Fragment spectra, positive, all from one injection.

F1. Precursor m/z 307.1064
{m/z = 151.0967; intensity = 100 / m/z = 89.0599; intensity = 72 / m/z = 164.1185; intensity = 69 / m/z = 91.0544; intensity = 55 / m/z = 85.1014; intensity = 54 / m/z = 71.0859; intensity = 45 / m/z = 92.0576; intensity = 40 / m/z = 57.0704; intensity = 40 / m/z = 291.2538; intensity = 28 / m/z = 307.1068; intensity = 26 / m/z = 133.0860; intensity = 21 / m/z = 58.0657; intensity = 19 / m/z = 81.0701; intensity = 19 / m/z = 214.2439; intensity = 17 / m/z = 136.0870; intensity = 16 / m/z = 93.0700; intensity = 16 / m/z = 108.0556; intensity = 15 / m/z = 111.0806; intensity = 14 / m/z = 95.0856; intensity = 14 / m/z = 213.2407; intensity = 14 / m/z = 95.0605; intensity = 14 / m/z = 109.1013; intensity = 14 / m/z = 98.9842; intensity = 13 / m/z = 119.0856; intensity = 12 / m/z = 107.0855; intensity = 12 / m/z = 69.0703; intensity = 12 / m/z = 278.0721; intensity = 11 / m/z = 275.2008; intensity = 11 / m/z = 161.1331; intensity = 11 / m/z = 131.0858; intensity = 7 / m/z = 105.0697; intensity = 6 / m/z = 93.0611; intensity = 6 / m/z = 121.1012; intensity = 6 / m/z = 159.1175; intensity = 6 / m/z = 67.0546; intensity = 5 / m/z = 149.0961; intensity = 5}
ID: Small ions: 159.1175 C12H15+, 136.0870 C7H10N3+, 133.0860 C6H13O3+, 131.0858 C10H11+, 121.1012 C9H13+, 119.0856 C9H11+, 111.0806 C7H11O+, 109.1013 C8H13+, 108.0556 C5H6N3+, 107.0855 C8H11+, 105.0697 C8H9+, 95.0856 C7H11+, 95.0605 C5H7N2+, 93.0700 C7H9+, 91.0544 C7H7+, 89.0599 C4H9O2+, 85.1014 C6H13+, 81.0701 C6H9+, 71.0859 C5H11+, 69.0703 C5H9+, 67.0546 C5H7+, 58.0657 C3H8N+, 57.0704 C4H9+. Possible markers: 133.0860 (polyethylene glycol unit), 91.0544 (benzyl or tropylium), 89.0599 (polyethylene glycol unit). RT 308 s.

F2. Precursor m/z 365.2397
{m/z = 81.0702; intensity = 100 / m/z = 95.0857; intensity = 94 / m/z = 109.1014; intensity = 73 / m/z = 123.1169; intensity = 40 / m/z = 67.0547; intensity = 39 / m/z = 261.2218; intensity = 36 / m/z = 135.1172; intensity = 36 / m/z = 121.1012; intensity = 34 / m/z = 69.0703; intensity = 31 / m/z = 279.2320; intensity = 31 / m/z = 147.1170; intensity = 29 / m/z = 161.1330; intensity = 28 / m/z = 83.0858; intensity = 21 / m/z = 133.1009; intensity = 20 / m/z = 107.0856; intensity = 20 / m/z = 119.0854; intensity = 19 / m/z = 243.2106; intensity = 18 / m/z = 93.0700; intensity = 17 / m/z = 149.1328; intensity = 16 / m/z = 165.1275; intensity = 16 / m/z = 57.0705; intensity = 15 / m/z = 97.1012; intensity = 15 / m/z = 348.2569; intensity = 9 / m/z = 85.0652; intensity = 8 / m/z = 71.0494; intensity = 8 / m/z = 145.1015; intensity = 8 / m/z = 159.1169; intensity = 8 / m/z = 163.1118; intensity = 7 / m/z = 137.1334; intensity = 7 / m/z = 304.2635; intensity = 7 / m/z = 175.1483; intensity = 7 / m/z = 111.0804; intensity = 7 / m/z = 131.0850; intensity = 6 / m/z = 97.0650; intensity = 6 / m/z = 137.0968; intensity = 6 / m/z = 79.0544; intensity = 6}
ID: Small ions: 163.1118 C11H15O+, 161.1330 C12H17+, 159.1169 C12H15+, 149.1328 C11H17+, 147.1170 C11H15+, 145.1015 C11H13+, 137.1334 C10H17+, 137.0968 C9H13O+, 135.1172 C10H15+, 133.1009 C10H13+, 131.0850 C10H11+, 123.1169 C9H15+, 121.1012 C9H13+, 119.0854 C9H11+, 109.1014 C8H13+, 107.0856 C8H11+, 97.1012 C7H13+, 97.0650 C6H9O+, 95.0857 C7H11+, 93.0700 C7H9+, 85.0652 C5H9O+, 83.0858 C6H11+, 81.0702 C6H9+, 79.0544 C6H7+, 71.0494 C4H7O+, 69.0703 C5H9+, 67.0547 C5H7+, 57.0705 C4H9+. RT 308 s.

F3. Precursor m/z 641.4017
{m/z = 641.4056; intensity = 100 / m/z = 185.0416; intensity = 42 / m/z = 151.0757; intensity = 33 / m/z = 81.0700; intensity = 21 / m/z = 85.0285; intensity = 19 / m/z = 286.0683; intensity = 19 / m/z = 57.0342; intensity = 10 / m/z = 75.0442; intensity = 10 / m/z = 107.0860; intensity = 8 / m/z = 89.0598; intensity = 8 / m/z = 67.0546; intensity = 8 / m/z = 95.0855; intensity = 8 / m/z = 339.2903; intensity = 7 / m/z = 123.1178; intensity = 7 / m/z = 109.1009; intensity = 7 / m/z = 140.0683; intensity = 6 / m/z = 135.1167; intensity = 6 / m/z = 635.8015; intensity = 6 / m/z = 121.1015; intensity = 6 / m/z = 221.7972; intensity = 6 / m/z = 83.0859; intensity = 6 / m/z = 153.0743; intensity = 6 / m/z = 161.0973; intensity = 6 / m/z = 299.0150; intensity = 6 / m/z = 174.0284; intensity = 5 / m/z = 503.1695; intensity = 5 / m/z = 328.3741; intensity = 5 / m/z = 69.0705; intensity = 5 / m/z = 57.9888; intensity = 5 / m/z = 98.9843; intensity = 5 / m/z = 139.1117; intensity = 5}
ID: Tentative composition C36H58NaO8+. Class: Prenol lipids. RT 305 s.
Chance of each structure for C36H58O8 [M+Na]+: CC1CCC2(C(=O)OC3OC(CO)C(O)C(O)C3O)CCC3(C)C(=CCC4C5(C)CCC(O)C(C)(C)C5CCC43C)C2C1C, p=15% | other, p=85%
Fragment ions: 641.4056 C36H58NaO8+ (precursor) | 339.2903 C21H39O3+ | 286.0683 C12H14O8+• | 185.0416 C6H10NaO5+ | 174.0284 C8H7NaO3+• | 151.0757 C9H11O2+ | 139.1117 C9H15O+ | 135.1167 C10H15+ | 123.1178 C9H15+ | 121.1015 C9H13+ | 109.1009 C8H13+ | 107.0860 C8H11+ | 95.0855 C7H11+ | 85.0285 C4H5O2+ | 83.0859 C6H11+ | 81.0700 C6H9+ | 75.0442 C3H7O2+ | 69.0705 C5H9+ | 67.0546 C5H7+ | 57.0342 C3H5O+

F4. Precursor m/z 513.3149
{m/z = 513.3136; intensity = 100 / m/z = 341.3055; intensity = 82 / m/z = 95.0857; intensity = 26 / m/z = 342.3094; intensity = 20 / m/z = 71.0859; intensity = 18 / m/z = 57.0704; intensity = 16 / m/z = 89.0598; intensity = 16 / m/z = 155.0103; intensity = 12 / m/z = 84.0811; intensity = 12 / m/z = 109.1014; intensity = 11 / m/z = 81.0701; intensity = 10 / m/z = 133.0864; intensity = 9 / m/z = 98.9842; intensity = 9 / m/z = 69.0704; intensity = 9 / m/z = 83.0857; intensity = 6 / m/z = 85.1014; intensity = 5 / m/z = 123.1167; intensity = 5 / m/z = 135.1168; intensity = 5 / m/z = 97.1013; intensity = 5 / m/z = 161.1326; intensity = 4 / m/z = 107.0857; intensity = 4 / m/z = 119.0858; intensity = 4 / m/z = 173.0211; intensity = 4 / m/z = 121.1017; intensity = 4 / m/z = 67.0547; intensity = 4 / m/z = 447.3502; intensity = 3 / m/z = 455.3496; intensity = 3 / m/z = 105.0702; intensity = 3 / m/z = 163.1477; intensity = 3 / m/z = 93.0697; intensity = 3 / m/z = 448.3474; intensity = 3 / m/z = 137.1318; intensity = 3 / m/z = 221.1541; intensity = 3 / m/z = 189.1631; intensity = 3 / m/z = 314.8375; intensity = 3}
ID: Small ions: 161.1326 C12H17+, 135.1168 C10H15+, 133.0864 C6H13O3+, 123.1167 C9H15+, 109.1014 C8H13+, 97.1013 C7H13+, 95.0857 C7H11+, 89.0598 C4H9O2+, 85.1014 C6H13+, 84.0811 C5H10N+, 83.0857 C6H11+, 81.0701 C6H9+, 71.0859 C5H11+, 69.0704 C5H9+, 57.0704 C4H9+. Possible markers: 89.0598 (polyethylene glycol unit). RT 303 s.

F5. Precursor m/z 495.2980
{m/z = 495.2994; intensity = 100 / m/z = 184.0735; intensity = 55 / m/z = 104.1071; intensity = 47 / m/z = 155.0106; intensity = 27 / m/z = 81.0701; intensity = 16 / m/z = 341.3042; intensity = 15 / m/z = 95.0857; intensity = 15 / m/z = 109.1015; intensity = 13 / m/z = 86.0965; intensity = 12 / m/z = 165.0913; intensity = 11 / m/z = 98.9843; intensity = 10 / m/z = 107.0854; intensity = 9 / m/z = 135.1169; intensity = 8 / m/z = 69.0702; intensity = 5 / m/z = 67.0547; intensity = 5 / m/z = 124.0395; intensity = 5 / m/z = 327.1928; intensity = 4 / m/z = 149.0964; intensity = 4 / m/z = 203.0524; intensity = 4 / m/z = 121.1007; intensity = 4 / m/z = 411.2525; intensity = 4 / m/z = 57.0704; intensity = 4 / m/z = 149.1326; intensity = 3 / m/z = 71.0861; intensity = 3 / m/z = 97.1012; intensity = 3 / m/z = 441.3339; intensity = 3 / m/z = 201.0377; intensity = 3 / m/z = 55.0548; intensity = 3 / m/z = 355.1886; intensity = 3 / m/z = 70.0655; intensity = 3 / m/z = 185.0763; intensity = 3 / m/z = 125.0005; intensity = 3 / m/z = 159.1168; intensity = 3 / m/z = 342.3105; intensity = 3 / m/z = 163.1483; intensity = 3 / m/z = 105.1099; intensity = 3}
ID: Small ions: 149.1326 C11H17+, 149.0964 C10H13O+, 135.1169 C10H15+, 124.0395 C6H6NO2+, 121.1007 C9H13+, 109.1015 C8H13+, 107.0854 C8H11+, 104.1071 C5H14NO+, 97.1012 C7H13+, 95.0857 C7H11+, 86.0965 C5H12N+, 81.0701 C6H9+, 71.0861 C5H11+, 70.0655 C4H8N+, 69.0702 C5H9+, 67.0547 C5H7+, 57.0704 C4H9+, 55.0548 C4H7+. Possible markers: 104.1071 (choline). RT 303 s.

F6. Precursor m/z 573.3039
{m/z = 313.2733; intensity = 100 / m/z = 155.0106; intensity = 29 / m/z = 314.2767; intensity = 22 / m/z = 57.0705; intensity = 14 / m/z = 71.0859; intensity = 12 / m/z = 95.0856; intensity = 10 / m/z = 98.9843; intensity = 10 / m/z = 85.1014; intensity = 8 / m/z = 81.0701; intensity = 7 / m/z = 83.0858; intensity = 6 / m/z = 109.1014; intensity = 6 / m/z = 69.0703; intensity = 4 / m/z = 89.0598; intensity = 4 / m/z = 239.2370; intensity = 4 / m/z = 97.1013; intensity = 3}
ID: Probably LPI 16:0, C25H49O12P, as [M+H]+. RT 310 s.
Fragment ions: 313.2733 C19H37O3+ | 155.0106 C3H8O5P+ | 109.1014 C8H13+ | 98.9843 H4O4P+ | 95.0856 C7H11+ | 85.1014 C6H13+ | 83.0858 C6H11+ | 81.0701 C6H9+ | 71.0859 C5H11+ | 69.0703 C5H9+ | 57.0705 C4H9+

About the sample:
Source: Mus musculus
Acquired on: QExactive
This injection: material: feces; time: 2 weeks; strain: DBA/2J
Project: Mouse Paroxetine administration
